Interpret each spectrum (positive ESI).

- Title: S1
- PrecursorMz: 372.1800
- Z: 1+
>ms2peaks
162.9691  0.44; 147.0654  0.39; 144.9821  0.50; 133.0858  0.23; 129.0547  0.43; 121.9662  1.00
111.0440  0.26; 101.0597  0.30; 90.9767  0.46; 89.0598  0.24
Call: Fragments with one fitting formula: 89.0598 C4H9O2+. Observed at 335 s.

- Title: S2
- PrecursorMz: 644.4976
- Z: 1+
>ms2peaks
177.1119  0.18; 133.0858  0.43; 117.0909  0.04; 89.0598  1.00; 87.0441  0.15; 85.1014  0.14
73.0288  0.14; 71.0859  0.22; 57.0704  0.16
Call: [M+NH4]+ of C32H66O11; a weak lead is CCCCCCCCCCCCOCCOCCOCCOCCOCCOCCOCCOCCOCCOCCO or something close to it. Likely class: Organooxygen compounds. Observed at 328 s.
Peak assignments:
  57.0704: C4H9+
  71.0859: C5H11+
  73.0288: C3H5O2+
  85.1014: C6H13+
  87.0441: C4H7O2+
  89.0598: C4H9O2+
  117.0909: C6H13O2+
  133.0858: C6H13O3+
  177.1119: C8H17O4+
Chance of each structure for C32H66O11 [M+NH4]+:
  CCCCCCCCCCCCOCCOCCOCCOCCOCCOCCOCCOCCOCCOCCO (0.52)
  not listed (0.48)

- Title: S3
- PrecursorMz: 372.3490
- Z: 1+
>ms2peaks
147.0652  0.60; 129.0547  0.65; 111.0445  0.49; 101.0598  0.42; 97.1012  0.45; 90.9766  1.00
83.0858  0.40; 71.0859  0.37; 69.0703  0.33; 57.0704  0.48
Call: Ion formula C22H46NO3+; adduct and structure open. Observed at 318 s.
Peak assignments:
  57.0704: C4H9+
  69.0703: C5H9+
  71.0859: C5H11+
  83.0858: C6H11+
  97.1012: C7H13+
  101.0598: C5H9O2+
  111.0445: C6H7O2+
  129.0547: C6H9O3+

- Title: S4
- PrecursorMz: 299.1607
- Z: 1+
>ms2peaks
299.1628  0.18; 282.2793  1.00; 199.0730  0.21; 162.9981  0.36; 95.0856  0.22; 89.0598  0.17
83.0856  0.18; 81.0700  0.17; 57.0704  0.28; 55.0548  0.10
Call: Ion formula probably C12H28O6P+. Possibly formed in the source. Observed at 318 s.

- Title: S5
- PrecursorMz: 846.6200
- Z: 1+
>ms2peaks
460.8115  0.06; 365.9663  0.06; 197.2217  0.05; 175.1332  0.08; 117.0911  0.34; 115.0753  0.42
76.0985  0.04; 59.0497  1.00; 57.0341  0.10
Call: Ion formula probably C42H88NO15+. Likely class: Organooxygen compounds. Observed at 319 s.
Peak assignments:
  57.0341: C3H5O+
  59.0497: C3H7O+
  115.0753: C6H11O2+
  117.0911: C6H13O2+
  175.1332: C9H19O3+
Chance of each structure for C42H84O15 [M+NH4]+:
  CC(O)COC(C)COC(C)COC(C)COC(C)COC(C)COC(C)COC(C)COC(C)COC(C)COC(C)COC(C)COC(C)COCC1CO1 (in silico) (0.07)
  CC(CO)OCC(C)OCC(C)OCC(C)OCC(C)OCC(C)OCC(C)OCC(C)OCC(C)OCC(C)OCC(C)OCC(C)OCC(C)OCC1CO1 (in silico) (0.03)
  not listed (0.90)

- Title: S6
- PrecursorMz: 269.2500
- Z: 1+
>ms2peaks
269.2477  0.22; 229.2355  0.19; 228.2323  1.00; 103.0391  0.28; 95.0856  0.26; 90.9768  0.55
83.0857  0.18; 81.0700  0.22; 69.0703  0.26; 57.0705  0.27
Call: Ion formula probably C17H33O2+. Much of the strong signal is not assigned to this ion. Observed at 330 s.

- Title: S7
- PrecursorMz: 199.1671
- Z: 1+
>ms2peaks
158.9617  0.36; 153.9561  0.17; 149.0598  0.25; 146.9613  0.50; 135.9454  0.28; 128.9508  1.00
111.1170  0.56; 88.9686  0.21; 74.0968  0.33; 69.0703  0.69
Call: No annotation. Observed at 290 s.

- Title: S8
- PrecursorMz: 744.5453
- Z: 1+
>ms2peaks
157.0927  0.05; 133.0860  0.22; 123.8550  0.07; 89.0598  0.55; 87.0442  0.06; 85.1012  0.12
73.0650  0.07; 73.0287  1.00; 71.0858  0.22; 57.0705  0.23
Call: Formula candidates: C37H78NO13+ 0.09. Fragments with one fitting formula: 89.0598 C4H9O2+, 87.0442 C4H7O2+, 85.1012 C6H13+, 73.0287 C3H5O2+, 71.0858 C5H11+, 57.0705 C4H9+. Observed at 345 s.

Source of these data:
MS platform: Q Exactive
Preparation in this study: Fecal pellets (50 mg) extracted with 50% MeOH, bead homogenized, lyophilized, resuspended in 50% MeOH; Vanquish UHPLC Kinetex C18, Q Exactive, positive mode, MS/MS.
Run type: standard
Material: sulfa drug standard mix (sulfamethazine, sulfamethizole, sulfachloropyridazine, amitriptyline, coumarin 314)
Title: ONR RatStudy
